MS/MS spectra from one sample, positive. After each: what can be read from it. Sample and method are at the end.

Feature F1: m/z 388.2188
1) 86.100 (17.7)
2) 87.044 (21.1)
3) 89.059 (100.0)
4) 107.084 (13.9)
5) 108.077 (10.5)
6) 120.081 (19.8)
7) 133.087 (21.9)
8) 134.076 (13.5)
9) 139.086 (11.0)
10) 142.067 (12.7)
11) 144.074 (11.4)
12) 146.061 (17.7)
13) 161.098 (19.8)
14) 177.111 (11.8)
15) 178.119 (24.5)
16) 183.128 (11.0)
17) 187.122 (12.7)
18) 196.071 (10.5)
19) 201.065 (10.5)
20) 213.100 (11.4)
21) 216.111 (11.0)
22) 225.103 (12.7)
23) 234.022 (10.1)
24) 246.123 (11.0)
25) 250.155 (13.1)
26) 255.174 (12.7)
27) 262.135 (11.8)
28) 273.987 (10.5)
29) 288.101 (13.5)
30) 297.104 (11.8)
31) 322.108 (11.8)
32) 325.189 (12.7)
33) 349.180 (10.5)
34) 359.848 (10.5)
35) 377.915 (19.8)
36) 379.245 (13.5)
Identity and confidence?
Low-mass fragments fit 133.087 C6H13O3+, 120.081 C8H10N+, 89.059 C4H9O2+, 87.044 C4H7O2+. Possible markers: 133.087 (polyethylene glycol unit), 120.081 (phenylalanine immonium), 89.059 (polyethylene glycol unit). Eluted at 2.6 min.

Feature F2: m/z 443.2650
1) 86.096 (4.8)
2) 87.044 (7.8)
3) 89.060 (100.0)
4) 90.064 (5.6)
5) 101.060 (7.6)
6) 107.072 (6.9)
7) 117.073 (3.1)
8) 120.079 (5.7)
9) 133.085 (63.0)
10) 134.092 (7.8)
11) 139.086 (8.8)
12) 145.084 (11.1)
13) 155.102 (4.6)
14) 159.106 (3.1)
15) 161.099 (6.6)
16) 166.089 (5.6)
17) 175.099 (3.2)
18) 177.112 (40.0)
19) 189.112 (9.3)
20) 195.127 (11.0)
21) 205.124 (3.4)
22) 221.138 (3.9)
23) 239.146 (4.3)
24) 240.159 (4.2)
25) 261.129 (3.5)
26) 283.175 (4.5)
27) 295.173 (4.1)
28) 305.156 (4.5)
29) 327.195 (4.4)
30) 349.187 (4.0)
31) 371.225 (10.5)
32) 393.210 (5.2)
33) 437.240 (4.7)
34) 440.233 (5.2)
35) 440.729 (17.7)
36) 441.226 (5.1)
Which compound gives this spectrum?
Low-mass fragments fit 101.060 C5H9O2+, 89.060 C4H9O2+, 87.044 C4H7O2+. Possible markers: 89.060 (polyethylene glycol unit). Ranked ion formulas (unconfirmed): C23H39O8+ (46% of fragment height). Eluted at 2.7 min.

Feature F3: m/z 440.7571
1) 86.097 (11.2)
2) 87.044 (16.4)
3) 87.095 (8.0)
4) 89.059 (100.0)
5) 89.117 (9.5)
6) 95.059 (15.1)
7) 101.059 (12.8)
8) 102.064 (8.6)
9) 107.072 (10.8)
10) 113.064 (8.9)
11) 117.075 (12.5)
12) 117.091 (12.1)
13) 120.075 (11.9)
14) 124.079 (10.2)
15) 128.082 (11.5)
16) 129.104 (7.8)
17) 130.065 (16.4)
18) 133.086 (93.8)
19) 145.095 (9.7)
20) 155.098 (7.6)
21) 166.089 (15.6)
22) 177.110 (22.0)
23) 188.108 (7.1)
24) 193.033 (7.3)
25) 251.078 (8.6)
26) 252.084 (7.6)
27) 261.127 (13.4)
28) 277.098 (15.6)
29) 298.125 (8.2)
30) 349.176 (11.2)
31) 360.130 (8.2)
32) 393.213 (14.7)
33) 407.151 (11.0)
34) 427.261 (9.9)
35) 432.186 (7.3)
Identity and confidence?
Low-mass fragments fit 133.086 C6H13O3+, 130.065 C9H8N+, 128.082 C5H10N3O+, 117.091 C6H13O2+, 89.059 C4H9O2+, 87.044 C4H7O2+, 86.097 C5H12N+. Possible markers: 133.086 (polyethylene glycol unit), 130.065 (indole methylene), 89.059 (polyethylene glycol unit). Eluted at 2.6 min.

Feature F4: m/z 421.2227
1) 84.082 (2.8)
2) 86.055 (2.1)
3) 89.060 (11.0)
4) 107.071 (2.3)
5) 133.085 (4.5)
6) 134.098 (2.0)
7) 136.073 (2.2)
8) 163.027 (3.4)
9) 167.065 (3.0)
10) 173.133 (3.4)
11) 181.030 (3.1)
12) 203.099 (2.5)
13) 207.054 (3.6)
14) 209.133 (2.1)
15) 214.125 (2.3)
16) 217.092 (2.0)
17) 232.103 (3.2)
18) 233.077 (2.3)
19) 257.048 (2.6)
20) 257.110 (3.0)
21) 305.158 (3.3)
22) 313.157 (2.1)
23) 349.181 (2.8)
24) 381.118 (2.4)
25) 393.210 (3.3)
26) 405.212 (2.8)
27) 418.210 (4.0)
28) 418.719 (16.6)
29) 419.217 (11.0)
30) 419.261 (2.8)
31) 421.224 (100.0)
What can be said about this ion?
Low-mass fragments fit 173.133 C13H17+, 89.060 C4H9O2+. Possible markers: 89.060 (polyethylene glycol unit). Eluted at 2.6 min.

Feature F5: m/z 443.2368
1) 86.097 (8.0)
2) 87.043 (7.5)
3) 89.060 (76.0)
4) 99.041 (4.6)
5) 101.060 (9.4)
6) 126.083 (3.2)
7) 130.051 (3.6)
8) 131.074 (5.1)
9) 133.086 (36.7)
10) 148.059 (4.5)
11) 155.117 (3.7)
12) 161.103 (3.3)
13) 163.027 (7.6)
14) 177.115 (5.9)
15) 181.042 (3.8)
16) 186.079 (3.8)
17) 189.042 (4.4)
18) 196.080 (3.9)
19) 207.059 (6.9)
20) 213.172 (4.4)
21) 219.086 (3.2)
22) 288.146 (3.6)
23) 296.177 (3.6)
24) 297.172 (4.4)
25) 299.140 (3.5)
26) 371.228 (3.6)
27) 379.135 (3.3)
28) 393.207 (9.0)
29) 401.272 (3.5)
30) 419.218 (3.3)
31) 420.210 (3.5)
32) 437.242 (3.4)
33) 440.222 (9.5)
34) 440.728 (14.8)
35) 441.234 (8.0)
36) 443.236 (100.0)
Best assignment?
Low-mass fragments fit 133.086 C6H13O3+, 101.060 C5H9O2+, 89.060 C4H9O2+. Possible markers: 133.086 (polyethylene glycol unit), 89.060 (polyethylene glycol unit). Eluted at 2.6 min.

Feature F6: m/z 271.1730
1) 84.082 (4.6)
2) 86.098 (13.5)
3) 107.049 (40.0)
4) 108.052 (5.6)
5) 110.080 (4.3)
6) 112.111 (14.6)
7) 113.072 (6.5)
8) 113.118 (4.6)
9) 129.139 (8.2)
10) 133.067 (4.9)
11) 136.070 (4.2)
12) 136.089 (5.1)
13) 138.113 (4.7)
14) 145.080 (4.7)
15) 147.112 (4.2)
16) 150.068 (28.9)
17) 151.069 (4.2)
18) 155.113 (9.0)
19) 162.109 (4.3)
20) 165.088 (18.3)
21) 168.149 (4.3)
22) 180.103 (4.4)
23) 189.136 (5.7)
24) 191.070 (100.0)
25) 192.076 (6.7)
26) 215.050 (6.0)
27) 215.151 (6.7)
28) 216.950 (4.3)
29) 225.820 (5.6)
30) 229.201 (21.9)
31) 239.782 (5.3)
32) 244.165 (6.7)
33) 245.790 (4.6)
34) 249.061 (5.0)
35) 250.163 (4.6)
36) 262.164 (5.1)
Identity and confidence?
Low-mass fragments fit 129.139 C7H17N2+. Eluted at 2.4 min.

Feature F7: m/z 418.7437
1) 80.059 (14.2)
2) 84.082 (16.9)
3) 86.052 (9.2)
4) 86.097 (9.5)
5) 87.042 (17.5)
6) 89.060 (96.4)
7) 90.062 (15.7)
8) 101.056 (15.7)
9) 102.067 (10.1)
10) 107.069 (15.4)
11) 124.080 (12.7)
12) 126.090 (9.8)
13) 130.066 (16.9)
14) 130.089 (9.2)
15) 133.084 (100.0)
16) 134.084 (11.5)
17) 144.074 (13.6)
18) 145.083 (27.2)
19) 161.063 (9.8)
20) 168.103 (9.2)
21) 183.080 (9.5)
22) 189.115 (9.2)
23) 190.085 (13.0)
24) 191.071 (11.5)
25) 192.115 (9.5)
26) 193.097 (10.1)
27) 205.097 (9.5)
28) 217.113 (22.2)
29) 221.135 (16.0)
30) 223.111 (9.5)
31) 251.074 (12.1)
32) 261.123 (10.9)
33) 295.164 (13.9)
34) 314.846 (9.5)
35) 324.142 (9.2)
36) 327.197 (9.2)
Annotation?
Low-mass fragments fit 168.103 C9H14NO2+, 130.066 C9H8N+, 89.060 C4H9O2+. Possible markers: 130.066 (indole methylene), 89.060 (polyethylene glycol unit). Eluted at 2.6 min.

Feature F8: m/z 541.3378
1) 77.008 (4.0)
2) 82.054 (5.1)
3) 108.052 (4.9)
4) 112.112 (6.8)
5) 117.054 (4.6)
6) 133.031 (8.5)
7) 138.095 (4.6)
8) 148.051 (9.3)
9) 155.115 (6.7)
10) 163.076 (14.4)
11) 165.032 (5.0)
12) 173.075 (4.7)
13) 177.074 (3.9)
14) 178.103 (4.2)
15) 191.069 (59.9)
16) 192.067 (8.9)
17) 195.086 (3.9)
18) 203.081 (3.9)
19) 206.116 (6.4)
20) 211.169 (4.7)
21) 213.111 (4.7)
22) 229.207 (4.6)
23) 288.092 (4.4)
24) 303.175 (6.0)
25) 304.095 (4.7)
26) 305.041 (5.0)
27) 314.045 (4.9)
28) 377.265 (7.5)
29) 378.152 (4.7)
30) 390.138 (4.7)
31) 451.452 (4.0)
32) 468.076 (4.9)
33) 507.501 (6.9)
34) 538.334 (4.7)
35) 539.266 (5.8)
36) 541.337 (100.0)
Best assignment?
Low-mass fragments fit 112.112 C7H14N+. Eluted at 2.4 min.

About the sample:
Organism or sample type: Homo sapiens
Instrument: maXis
Method: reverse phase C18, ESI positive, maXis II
Clinical group: healthy
Extract: methanol-water (1:1)
Material: feces
Project: twin study
